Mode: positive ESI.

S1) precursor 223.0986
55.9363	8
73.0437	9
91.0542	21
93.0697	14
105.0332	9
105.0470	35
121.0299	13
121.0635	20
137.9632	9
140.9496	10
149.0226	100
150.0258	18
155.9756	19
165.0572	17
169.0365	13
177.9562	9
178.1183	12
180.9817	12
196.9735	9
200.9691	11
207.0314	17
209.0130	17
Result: C12H15O4+; most likely C12H14O4 as [M+H]+. No structure assigned. Some main peaks are unassigned, so the spectrum may be mixed. RT 9.0 min.

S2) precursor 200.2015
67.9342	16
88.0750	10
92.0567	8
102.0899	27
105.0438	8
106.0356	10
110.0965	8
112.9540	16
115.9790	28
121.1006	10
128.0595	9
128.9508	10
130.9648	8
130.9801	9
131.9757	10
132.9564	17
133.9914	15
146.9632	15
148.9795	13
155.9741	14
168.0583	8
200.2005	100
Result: Ion formula probably C12H26NO+. A better scan would help confirm this. Some main peaks are unassigned, so the spectrum may be mixed. RT 9.1 min.

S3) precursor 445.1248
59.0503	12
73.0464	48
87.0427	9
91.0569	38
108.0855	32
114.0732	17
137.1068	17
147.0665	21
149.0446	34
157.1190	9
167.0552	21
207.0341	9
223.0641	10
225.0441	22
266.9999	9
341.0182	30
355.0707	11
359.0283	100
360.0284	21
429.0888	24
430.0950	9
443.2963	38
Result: Ion formula probably C23H20F3N2O2S+. This ion alone may not settle the call. RT 9.9 min.

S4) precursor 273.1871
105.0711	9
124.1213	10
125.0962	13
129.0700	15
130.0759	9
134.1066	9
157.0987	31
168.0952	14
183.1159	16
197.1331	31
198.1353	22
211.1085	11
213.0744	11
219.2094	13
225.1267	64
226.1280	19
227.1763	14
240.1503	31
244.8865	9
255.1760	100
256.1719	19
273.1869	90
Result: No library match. No confident formula. RT 9.2 min.

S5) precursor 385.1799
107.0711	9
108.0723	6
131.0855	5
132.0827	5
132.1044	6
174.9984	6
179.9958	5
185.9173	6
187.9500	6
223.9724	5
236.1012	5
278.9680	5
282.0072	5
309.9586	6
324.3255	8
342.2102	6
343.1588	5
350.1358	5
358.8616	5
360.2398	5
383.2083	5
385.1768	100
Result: Ion formula probably C21H25N2O5+. RT 8.8 min.

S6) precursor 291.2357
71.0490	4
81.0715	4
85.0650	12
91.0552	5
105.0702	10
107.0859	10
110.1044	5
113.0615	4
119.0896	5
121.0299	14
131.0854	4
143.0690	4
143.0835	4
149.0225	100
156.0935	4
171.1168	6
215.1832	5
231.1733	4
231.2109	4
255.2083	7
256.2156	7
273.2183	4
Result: Ion formula probably C19H31O2+. Some main peaks are unassigned, so the spectrum may be mixed. RT 9.7 min.

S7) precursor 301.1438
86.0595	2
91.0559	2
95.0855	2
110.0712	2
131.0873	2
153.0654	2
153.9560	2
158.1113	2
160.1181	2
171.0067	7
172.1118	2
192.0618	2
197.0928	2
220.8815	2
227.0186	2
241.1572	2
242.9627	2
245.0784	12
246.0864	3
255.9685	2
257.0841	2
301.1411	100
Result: Tentatively Dibutyl phthalate, CCCCOC(=O)c1ccccc1C(=O)OCCCC or a related isomer (C16H22O4, [M+Na]+). RT 8.9 min.

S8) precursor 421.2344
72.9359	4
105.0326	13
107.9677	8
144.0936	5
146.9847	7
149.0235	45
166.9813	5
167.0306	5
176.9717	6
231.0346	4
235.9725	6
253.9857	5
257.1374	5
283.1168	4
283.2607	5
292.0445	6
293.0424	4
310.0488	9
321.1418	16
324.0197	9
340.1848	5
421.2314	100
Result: Ion formula probably C18H39NaO7P+. A better scan would help confirm this. RT 9.2 min.

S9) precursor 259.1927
55.0533	21	C4H7+
60.0465	10
64.0165	14
90.9453	12
97.0379	10
101.0599	58	C5H9O2+
102.0653	18
107.0526	10
109.0092	13
111.0440	100	C6H7O2+
111.0794	9	C7H11O+
123.0792	10
125.0402	10
129.0552	86	C6H9O3+
136.9935	10
142.0765	13
146.9594	14
156.9765	10
185.1127	16
217.9382	10
229.9429	11
243.1011	10
Result: Tentatively dibutyladipate, CCCCOC(=O)CCCCC(=O)OCCCC (C14H26O4, [M+H]+). Class: Fatty Acyls. RT 8.8 min.
Possible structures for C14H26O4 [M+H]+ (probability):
  dibutyladipate, CCCCOC(=O)CCCCC(=O)OCCCC (58%)
  Diisobutyl adipate, CC(C)COC(=O)CCCCC(=O)OCC(C)C (12%)
  1-O-butyl 6-O-(2-methylpropyl) hexanedioate, CCCCOC(=O)CCCCC(=O)OCC(C)C (5%)
  none of these (25%)

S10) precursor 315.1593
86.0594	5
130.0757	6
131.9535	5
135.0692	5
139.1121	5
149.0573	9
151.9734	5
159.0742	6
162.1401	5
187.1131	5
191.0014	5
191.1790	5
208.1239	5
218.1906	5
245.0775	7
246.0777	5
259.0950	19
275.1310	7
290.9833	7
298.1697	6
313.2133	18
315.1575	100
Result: Ion formula probably C17H24NaO4+. RT 9.5 min.

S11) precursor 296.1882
57.0697	5	C4H9+
65.0401	4
91.0548	5	C7H7+
95.0842	4
121.0288	13	C7H5O2+
147.1143	3
149.0225	100	C8H5O3+
150.0261	15
161.1327	3
191.0034	3
205.0858	4
223.0272	4
225.0446	4
234.2246	3
248.9893	3
257.2505	5
268.0941	4
269.1131	4
270.1024	3
277.2142	3
281.0465	6
283.0306	3
Result: Tentatively Dibutyl phthalate, CCCCOC(=O)c1ccccc1C(=O)OCCCC or a related isomer (C16H22O4, [M+NH4]+). Class: Benzene and substituted derivatives. RT 9.1 min.
Possible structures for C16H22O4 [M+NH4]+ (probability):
  Dibutyl phthalate, CCCCOC(=O)c1ccccc1C(=O)OCCCC (35%)
  Octyl hydrogen phthalate, CCCCCCCCOC(=O)c1ccccc1C(=O)O (8%)
  Diisobutyl phthalate, CC(C)COC(=O)c1ccccc1C(=O)OCC(C)C (7%)
  Butyl isobutyl phthalate, CCCCOC(=O)c1ccccc1C(=O)OCC(C)C (6%)
  none of these (44%)

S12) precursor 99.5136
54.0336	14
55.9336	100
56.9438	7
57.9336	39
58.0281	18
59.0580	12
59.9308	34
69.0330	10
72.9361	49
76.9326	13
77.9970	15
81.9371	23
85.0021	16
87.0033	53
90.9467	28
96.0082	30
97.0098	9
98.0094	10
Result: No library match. No confident formula. RT 9.4 min.

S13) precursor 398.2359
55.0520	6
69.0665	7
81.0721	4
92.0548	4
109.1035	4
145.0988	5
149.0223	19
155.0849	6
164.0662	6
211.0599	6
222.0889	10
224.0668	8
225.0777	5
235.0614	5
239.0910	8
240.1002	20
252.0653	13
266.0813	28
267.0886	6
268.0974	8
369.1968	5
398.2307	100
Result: Ion formula C24H32NO4+; adduct and structure open. RT 10.0 min.

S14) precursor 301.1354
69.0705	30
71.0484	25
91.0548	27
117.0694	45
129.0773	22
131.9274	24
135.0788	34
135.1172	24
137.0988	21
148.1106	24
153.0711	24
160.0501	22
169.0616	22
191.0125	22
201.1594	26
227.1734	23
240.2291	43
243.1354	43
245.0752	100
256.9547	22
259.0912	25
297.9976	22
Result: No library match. No confident formula. Fragments with one fitting formula: 135.1172 C10H15+, 117.0694 C9H9+, 91.0548 C7H7+, 69.0705 C5H9+. Commonly read as 91.0548 (benzyl or tropylium), though other structures fit. RT 9.2 min.

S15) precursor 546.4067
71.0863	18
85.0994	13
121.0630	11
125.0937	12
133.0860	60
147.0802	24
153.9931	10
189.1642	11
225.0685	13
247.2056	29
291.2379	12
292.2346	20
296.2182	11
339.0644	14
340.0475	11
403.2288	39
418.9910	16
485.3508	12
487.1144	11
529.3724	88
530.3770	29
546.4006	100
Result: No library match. No confident formula. Neutral losses: NH3 to 529.3724. Fragments with one fitting formula: 71.0863 C5H11+. RT 10.1 min.

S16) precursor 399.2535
45.0323	17	C2H5O+
57.0699	15	C4H9+
60.0442	8
79.0551	8	C6H7+
85.0649	11	C5H9O+
98.9848	18	H4O4P+
101.0969	35	C6H13O+
109.1002	9	C8H13+
115.9810	8
123.0547	8
125.0030	8
131.0349	8	C5H7O4+
166.0016	9
185.1322	9	C14H17+
193.1960	10	C14H25+
199.0723	100	C6H16O5P+
299.1631	52	C12H28O6P+
300.1614	21
310.3101	8
358.1548	11
385.0983	9
399.2512	14	C18H40O7P+ (precursor)
Result: Tentatively Tri(butoxyethyl)phosphate, CCCCOCCOP(=O)(OCCOCCCC)OCCOCCCC (C18H39O7P, [M+H]+). Class: Organic phosphoric acids and derivatives. RT 9.2 min.
Possible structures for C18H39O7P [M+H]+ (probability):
  Tri(butoxyethyl)phosphate, CCCCOCCOP(=O)(OCCOCCCC)OCCOCCCC (58%)
  tris[1-(2-methylpropoxy)ethyl] phosphate, CC(C)COC(C)OP(=O)(OC(C)OCC(C)C)OC(C)OCC(C)C (3%)
  none of these (39%)

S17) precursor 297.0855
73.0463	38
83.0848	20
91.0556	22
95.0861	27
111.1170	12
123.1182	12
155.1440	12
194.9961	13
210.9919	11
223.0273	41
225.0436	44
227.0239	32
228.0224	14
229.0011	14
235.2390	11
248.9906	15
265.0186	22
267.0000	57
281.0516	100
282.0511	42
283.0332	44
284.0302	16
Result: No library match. No confident formula. Fragments with one fitting formula: 95.0861 C7H11+, 83.0848 C6H11+. RT 9.9 min.

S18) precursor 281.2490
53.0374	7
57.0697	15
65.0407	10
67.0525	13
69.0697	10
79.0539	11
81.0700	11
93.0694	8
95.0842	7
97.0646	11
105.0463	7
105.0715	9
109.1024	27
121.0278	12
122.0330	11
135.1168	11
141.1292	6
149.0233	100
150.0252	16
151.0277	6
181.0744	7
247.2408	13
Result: Ion formula probably C18H33O2+. Some main peaks are unassigned, so the spectrum may be mixed. RT 9.8 min.

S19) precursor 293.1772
57.0694	2
65.0383	2
71.0851	5	C5H11+
121.0291	11	C7H5O2+
149.0227	100	C8H5O3+
150.0255	11
167.0328	3
Result: Tentatively 2-nonoxycarbonylbenzoic acid, CCCCCCCCCOC(=O)c1ccccc1C(=O)O or a related isomer (C17H24O4, [M+H]+). Class: Benzene and substituted derivatives. RT 9.5 min.
Possible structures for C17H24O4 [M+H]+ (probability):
  monoisononyl phthalate, CC(C)CCCCCCOC(=O)c1ccccc1C(=O)O (18%)
  2-nonoxycarbonylbenzoic acid, CCCCCCCCCOC(=O)c1ccccc1C(=O)O (17%)
  none of these (65%)

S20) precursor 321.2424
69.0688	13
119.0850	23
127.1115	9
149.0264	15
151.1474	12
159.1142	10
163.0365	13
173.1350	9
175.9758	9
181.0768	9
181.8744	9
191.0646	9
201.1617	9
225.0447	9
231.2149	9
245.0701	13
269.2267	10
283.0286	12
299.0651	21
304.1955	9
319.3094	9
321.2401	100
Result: Ion formula C18H34NaO3+; adduct and structure open. This ion alone may not settle the call. RT 9.8 min.

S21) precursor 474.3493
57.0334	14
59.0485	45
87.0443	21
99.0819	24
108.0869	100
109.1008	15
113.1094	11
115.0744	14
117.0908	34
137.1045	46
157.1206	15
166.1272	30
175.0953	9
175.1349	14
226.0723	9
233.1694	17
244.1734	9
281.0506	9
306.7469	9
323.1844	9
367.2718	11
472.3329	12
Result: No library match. No confident formula. Fragments with one fitting formula: 109.1008 C8H13+, 87.0443 C4H7O2+, 59.0485 C3H7O+, 57.0334 C3H5O+. RT 10.1 min.

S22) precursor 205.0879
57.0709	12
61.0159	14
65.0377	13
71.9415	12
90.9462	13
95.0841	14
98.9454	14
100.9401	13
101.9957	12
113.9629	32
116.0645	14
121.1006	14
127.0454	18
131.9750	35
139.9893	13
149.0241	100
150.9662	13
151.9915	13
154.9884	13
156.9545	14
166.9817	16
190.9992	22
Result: Ion formula probably C12H13O3+. Some main peaks are unassigned, so the spectrum may be mixed. RT 8.9 min.

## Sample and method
Mass spectrometer: Xevo G2 Q-Tof
Study design: Saprobic Stachybotrys fungi isolated from semi-arid regions of Brazil were cultured with different additives, likely to induce spirolactam/spirolactone metabolites. Each treatment has a matching blank (medium) sample.
Run type: medium control
Study: Stachybotrys at
